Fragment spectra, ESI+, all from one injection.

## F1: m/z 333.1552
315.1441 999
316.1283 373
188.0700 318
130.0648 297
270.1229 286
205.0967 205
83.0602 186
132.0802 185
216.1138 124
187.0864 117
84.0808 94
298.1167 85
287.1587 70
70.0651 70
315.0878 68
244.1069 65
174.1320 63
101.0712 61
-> Tentatively Glutaminyl-tryptophan, NC(=O)CCC(N)C(=O)NC(Cc1c[nH]c2ccccc12)C(=O)O or a related isomer (C16H20N4O4, [M+H]+). Estimated probability 0.62. Observed at 523 s.
Ranked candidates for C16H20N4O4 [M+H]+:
  Glutaminyl-tryptophan, NC(=O)CCC(N)C(=O)NC(Cc1c[nH]c2ccccc12)C(=O)O: 0.62
  NC(=O)C(N)CCC(=O)NC(Cc1c[nH]c2ccccc12)C(=O)O: 0.04
  other: 0.34
Peak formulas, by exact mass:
  70.0651 C4H8N+
  83.0602 C4H7N2+
  84.0808 C5H10N+
  101.0712 C4H9N2O+
  130.0648 C9H8N+
  132.0802 C9H10N+
  187.0864 C11H11N2O+
  188.0700 C11H10NO2+
  205.0967 C11H13N2O2+
  244.1069 C13H14N3O2+ (C3H7NO2 lost)
  270.1229 C15H16N3O2+ (CH5NO2 lost)
  315.1441 C16H19N4O3+ (H2O lost)
  316.1283 C16H18N3O4+ (NH3 lost)

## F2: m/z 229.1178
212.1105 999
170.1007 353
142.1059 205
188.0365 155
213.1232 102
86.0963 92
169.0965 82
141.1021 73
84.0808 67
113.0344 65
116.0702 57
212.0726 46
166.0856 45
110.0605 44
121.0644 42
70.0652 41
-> Ion formula C10H17N2O4+; adduct and structure open. A better scan would help confirm this. Much of the strong signal is not assigned to this ion. Observed at 519 s.

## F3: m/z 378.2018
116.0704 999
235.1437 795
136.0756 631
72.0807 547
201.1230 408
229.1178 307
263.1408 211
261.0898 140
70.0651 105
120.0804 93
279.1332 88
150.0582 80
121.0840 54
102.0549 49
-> Tentatively Tyr-Val-Pro, CC(C)C(NC(=O)C(N)Cc1ccc(O)cc1)C(=O)N1CCCC1C(=O)O or a related isomer (C19H27N3O5, [M+H]+). Estimated probability 0.52. Observed at 498 s.
Ranked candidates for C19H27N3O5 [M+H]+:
  Val-Tyr-Pro, CC(C)C(N)C(=O)NC(Cc1ccc(O)cc1)C(=O)N1CCCC1C(=O)O: 0.27
  Tyr-Val-Pro, CC(C)C(NC(=O)C(N)Cc1ccc(O)cc1)C(=O)N1CCCC1C(=O)O: 0.20
  other: 0.53
Peak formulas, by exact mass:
  70.0651 C4H8N+
  72.0807 C4H10N+
  102.0549 C4H8NO2+
  116.0704 C5H10NO2+
  120.0804 C8H10N+
  136.0756 C8H10NO+
  201.1230 C9H17N2O3+
  229.1178 C10H17N2O4+
  235.1437 C13H19N2O2+
  263.1408 C17H17N3+•
  279.1332 C14H19N2O4+ (C5H9NO lost)

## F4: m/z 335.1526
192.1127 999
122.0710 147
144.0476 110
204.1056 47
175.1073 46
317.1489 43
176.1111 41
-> C16H23N4O2S+; most likely C16H23N4O2S as [M]+. No structure assigned. Estimated probability 0.72. Observed at 495 s.
Ranked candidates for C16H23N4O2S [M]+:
  CCCC(=O)Nc1nc(C)ncc1C[n+]1csc(CCO)c1C (in silico): 0.08
  CCCC(=O)OCCc1sc[n+](Cc2cnc(C)nc2N)c1C (in silico): 0.08
  other: 0.84
Peak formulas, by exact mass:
  122.0710 C6H8N3+
  144.0476 C6H10NOS+
  192.1127 C10H14N3O+
  204.1056 C9H18NO2S+

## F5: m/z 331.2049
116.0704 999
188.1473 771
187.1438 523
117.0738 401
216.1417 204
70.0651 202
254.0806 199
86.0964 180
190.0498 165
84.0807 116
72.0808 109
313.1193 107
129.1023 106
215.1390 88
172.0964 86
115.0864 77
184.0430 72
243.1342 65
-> Tentatively Ile-Thr-Pro, CCC(C)C(N)C(=O)NC(C(=O)N1CCCC1C(=O)O)C(C)O or a related isomer (C15H27N3O5, [M+H]+). The selected precursor is its M+1 isotope peak. Estimated probability 0.51. Observed at 512 s.

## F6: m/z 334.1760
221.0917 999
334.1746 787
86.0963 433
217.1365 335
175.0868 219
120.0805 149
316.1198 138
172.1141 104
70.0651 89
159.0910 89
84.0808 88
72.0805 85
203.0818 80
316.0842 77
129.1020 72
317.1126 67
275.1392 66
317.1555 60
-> C17H24N3O4+; most likely C17H23N3O4 as [M+H]+. No structure assigned. A better scan would help confirm this. Estimated probability 0.81. Observed at 504 s.
Peak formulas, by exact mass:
  70.0651 C4H8N+
  72.0805 C4H10N+
  84.0808 C5H10N+
  86.0963 C5H12N+
  120.0805 C8H10N+
  129.1020 C6H13N2O+
  159.0910 C10H11N2+
  175.0868 C10H11N2O+
  203.0818 C11H11N2O2+
  221.0917 C11H13N2O3+
  275.1392 C15H19N2O3+ (C2H5NO lost)
  334.1746 C17H24N3O4+ precursor

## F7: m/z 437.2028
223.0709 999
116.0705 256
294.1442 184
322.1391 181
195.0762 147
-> Tentative composition C20H29N4O7+. Estimated probability 0.51. Observed at 502 s.
Peak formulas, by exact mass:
  116.0705 C5H10NO2+
  195.0762 C9H11N2O3+
  223.0709 C10H11N2O4+
  294.1442 C14H20N3O4+
  322.1391 C15H20N3O5+

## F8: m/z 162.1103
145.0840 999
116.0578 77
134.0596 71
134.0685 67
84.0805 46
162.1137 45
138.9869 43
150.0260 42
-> Ion formula C10H13N2+; adduct and structure open. The selected precursor is its M+1 isotope peak. Observed at 523 s.

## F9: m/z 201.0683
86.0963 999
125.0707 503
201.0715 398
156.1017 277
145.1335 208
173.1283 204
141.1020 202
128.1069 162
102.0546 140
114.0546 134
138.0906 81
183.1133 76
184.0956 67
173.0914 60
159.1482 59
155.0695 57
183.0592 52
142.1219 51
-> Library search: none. Tentative formulas, best first: C8H13N2O2S+ (score 0.65, explains 52%). Top candidate: [M+H]+ of C8H12N2O2S. Assuming C8H13N2O2S+: peaks explained: 183.0592 C8H11N2OS+, 141.1020 C7H13N2O+, 138.0906 C8H12NO+, 125.0707 C6H9N2O+, 114.0546 C5H8NO2+, 102.0546 C4H8NO2+, 86.0963 C5H12N+. Observed at 518 s.

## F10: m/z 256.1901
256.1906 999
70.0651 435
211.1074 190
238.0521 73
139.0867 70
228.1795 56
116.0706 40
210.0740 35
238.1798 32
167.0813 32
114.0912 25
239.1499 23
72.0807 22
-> C14H26NO3+; most likely C14H25NO3 as [M+H]+. No structure assigned. Estimated probability 0.72. Observed at 527 s.
Peak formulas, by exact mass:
  70.0651 C4H8N+
  72.0807 C4H10N+
  114.0912 C6H12NO+
  116.0706 C5H10NO2+
  238.1798 C14H24NO2+ (H2O lost)
  256.1906 C14H26NO3+ precursor

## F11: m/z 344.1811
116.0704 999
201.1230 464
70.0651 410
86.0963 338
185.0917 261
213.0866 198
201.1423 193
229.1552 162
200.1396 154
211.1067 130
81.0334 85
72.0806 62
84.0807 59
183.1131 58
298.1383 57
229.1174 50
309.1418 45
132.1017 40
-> Tentatively Asp-Leu-Pro, CC(C)CC(NC(=O)C(N)CC(=O)O)C(=O)N1CCCC1C(=O)O or a related isomer (C15H25N3O6, [M+H]+). Estimated probability 0.50. Observed at 513 s.
Ranked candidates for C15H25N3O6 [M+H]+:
  Asp-Ile-Pro, CCC(C)C(NC(=O)C(N)CC(=O)O)C(=O)N1CCCC1C(=O)O: 0.06
  Asp-Leu-Pro, CC(C)CC(NC(=O)C(N)CC(=O)O)C(=O)N1CCCC1C(=O)O: 0.04
  other: 0.90
Peak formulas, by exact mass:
  70.0651 C4H8N+
  72.0806 C4H10N+
  81.0334 C5H5O+
  84.0807 C5H10N+
  86.0963 C5H12N+
  116.0704 C5H10NO2+
  132.1017 C6H14NO2+
  183.1131 C9H15N2O2+
  185.0917 C8H13N2O3+
  200.1396 C9H18N3O2+
  201.1230 C9H17N2O3+
  211.1067 C10H15N2O3+
  213.0866 C9H13N2O4+
  229.1174 C10H17N2O4+
  229.1552 C11H21N2O3+
  298.1383 C13H20N3O5+ (C2H6O lost)

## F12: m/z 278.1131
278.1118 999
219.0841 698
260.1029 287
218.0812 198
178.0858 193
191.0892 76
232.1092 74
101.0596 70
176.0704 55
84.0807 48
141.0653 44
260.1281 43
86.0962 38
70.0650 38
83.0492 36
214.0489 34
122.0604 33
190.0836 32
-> Ion formula C13H16N3O4+; adduct and structure open. A better scan would help confirm this. Observed at 508 s.

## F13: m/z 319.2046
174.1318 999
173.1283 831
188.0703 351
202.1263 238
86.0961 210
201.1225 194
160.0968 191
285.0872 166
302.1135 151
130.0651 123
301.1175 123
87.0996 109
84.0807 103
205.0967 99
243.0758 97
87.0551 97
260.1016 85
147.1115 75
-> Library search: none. No formula scored well. By mass alone: 173.1283 C8H17N2O2+, 160.0968 C7H14NO3+, 87.0551 C3H7N2O+, 86.0961 C5H12N+, 84.0807 C5H10N+. Observed at 519 s.

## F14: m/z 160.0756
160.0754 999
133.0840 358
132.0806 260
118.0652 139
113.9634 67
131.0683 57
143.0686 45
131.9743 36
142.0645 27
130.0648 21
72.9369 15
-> Ion formula C10H10NO+; adduct and structure open. Possibly formed in the source. Observed at 497 s.

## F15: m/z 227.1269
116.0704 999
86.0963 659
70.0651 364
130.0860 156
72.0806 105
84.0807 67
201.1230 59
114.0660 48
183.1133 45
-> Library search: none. No formula scored well. By mass alone: 86.0963 C5H12N+, 84.0807 C5H10N+, 72.0806 C4H10N+, 70.0651 C4H8N+. Observed at 510 s.

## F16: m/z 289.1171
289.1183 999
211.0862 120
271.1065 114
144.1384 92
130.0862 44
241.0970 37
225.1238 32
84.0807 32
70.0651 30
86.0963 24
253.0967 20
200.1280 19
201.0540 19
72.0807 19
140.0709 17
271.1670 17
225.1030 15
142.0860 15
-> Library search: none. No formula scored well. Precursor loses H2O to 271.1065, 2 H2O to 253.0967. By mass alone: 142.0860 C7H12NO2+, 140.0709 C7H10NO2+, 130.0862 C6H12NO2+, 86.0963 C5H12N+, 84.0807 C5H10N+, 72.0807 C4H10N+, 70.0651 C4H8N+. Observed at 517 s.

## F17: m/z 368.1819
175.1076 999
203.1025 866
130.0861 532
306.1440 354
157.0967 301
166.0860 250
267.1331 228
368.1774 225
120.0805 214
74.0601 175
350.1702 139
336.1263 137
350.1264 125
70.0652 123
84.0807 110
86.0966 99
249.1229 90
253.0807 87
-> Tentatively Thr-Thr-Phe, CC(O)C(N)C(=O)NC(C(=O)NC(Cc1ccccc1)C(=O)O)C(C)O or a related isomer (C17H25N3O6, [M+H]+). Class: Polypeptides. Estimated probability 0.64. Observed at 514 s.
Ranked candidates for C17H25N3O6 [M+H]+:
  Thr-Thr-Phe, CC(O)C(N)C(=O)NC(C(=O)NC(Cc1ccccc1)C(=O)O)C(C)O: 0.64
  other: 0.36
Peak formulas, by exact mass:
  70.0652 C4H8N+
  74.0601 C3H8NO+
  84.0807 C5H10N+
  86.0966 C5H12N+
  120.0805 C8H10N+
  130.0861 C6H12NO2+
  157.0967 C7H13N2O2+
  166.0860 C9H12NO2+
  175.1076 C7H15N2O3+
  203.1025 C8H15N2O4+
  249.1229 C13H17N2O3+
  253.0807 C11H13N2O5+
  267.1331 C13H19N2O4+
  306.1440 C15H20N3O4+ (C2H6O2 lost)
  350.1702 C17H24N3O5+ (H2O lost)
  368.1774 C17H26N3O6+ precursor

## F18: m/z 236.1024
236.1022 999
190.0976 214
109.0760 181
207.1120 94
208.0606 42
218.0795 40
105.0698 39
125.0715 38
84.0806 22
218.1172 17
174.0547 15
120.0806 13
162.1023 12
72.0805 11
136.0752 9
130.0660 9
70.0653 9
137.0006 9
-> Tentative composition C11H14N3O3+. Estimated probability 0.86. Observed at 499 s.
Peak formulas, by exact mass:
  70.0653 C4H8N+
  72.0805 C4H10N+
  84.0806 C5H10N+
  105.0698 C8H9+
  109.0760 C6H9N2+
  120.0806 C8H10N+
  125.0715 C6H9N2O+
  136.0752 C8H10NO+
  162.1023 C9H12N3+ (C2H2O3 lost)
  174.0547 C10H8NO2+ (CH6N2O lost)
  190.0976 C10H12N3O+ (CH2O2 lost)
  236.1022 C11H14N3O3+ precursor

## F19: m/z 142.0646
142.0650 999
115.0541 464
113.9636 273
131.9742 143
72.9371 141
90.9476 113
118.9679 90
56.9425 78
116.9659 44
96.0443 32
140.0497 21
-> Ion formula C10H8N+; adduct and structure open. Observed at 497 s.

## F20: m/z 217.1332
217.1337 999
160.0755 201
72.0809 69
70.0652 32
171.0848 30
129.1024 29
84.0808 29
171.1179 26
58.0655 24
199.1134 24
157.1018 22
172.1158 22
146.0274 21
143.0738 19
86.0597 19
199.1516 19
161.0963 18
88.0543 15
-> C13H17N2O+; most likely C13H16N2O as [M+H]+. No structure assigned. Estimated probability 0.82. Observed at 521 s.
Peak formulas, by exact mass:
  58.0655 C3H8N+
  70.0652 C4H8N+
  72.0809 C4H10N+
  84.0808 C5H10N+
  86.0597 C4H8NO+
  129.1024 C6H13N2O+ (C7H4 lost)
  157.1018 C12H13+ (CH4N2O lost)
  160.0755 C10H10NO+ (C3H7N lost)
  161.0963 C11H13O+ (C2H4N2 lost)
  217.1337 C13H17N2O+ precursor

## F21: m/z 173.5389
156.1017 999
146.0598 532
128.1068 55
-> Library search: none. No formula scored well. Observed at 532 s.

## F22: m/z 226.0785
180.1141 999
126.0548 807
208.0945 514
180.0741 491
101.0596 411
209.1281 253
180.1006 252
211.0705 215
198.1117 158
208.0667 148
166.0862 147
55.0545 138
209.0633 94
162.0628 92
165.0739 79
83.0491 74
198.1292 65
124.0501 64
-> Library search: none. No formula scored well. Precursor loses CH2O2 to 180.0741. By mass alone: 166.0862 C9H12NO2+, 126.0548 C6H8NO2+, 101.0596 C5H9O2+. Observed at 522 s.

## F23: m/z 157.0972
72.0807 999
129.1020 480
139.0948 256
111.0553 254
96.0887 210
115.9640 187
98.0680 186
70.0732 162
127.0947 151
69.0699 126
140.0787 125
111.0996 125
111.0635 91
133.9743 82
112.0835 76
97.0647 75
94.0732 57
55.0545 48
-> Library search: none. Tentative formulas, best first: C7H13N2O2+ (score 0.34, explains 39%). Precursor loses CO to 129.1020, C2H6O to 111.0553. By mass alone: 129.1020 C6H13N2O+, 111.0553 C5H7N2O+, 97.0647 C6H9O+, 72.0807 C4H10N+, 69.0699 C5H9+. Observed at 528 s.

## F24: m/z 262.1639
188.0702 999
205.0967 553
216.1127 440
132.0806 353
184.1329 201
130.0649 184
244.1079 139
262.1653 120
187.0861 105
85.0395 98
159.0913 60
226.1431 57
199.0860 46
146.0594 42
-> Tentative composition C12H24NO5+. A better scan would help confirm this. Much of the strong signal is not assigned to this ion. Observed at 524 s.

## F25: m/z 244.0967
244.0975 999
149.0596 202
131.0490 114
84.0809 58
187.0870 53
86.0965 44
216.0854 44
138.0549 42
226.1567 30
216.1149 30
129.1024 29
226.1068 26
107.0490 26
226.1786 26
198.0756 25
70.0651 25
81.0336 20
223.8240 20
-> Tentative composition C14H14NO3+. Estimated probability 0.65. Observed at 512 s.
Peak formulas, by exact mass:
  70.0651 C4H8N+
  81.0336 C5H5O+
  107.0490 C7H7O+
  131.0490 C9H7O+
  138.0549 C7H8NO2+
  149.0596 C9H9O2+ (C5H5NO lost)
  244.0975 C14H14NO3+ precursor

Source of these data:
Organism or sample type: Homo sapiens
Treatment: omnivore diet
Method: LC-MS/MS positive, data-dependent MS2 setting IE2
Extract: wet
Material: stool
Dataset: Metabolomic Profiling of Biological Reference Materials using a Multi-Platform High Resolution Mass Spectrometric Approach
